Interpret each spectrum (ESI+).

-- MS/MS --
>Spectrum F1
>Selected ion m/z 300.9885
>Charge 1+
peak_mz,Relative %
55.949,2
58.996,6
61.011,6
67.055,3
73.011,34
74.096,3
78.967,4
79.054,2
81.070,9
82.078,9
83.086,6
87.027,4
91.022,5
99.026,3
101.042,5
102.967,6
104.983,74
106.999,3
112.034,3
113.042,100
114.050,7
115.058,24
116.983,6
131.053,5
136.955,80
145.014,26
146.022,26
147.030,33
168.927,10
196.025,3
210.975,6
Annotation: Fragments with one fitting formula: 83.086 C6H11+, 81.070 C6H9+. Retention 10.7 min.

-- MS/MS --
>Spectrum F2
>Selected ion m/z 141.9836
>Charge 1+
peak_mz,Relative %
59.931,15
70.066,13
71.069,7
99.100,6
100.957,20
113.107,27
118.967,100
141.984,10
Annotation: No annotation. Retention 9.6 min.

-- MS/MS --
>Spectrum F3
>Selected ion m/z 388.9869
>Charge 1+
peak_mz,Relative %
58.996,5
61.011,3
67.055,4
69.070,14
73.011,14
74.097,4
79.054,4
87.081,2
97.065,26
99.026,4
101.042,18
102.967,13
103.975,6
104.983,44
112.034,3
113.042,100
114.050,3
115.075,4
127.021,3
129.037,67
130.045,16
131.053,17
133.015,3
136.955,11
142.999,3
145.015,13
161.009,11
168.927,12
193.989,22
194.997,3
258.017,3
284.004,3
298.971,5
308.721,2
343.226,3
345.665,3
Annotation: Fragments with one fitting formula: 97.065 C6H9O+, 69.070 C5H9+. Retention 10.7 min.

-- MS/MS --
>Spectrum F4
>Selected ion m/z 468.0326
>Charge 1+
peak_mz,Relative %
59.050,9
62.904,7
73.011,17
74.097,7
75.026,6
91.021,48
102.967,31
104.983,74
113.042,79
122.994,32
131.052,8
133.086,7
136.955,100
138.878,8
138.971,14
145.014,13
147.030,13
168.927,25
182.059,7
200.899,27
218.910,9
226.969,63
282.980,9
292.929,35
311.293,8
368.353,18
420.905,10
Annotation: Fragments with one fitting formula: 133.086 C6H13O3+, 74.097 C4H12N+, 59.050 C3H7O+. Retention 11.0 min.

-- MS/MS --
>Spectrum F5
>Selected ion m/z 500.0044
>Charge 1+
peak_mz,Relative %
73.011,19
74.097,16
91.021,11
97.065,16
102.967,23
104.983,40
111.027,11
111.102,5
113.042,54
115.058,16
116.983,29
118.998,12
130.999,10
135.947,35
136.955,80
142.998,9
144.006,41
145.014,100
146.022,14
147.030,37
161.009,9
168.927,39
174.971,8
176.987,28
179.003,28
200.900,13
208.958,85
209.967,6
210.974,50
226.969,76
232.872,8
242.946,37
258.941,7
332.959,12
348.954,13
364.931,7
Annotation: Fragments with one fitting formula: 97.065 C6H9O+, 74.097 C4H12N+. Retention 10.9 min.

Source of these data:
Acquired on: Q Exactive
Method: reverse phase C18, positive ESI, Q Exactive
Extract: methanol-water 1:1
Material: Onions
Project: Burger ingredients common human diet
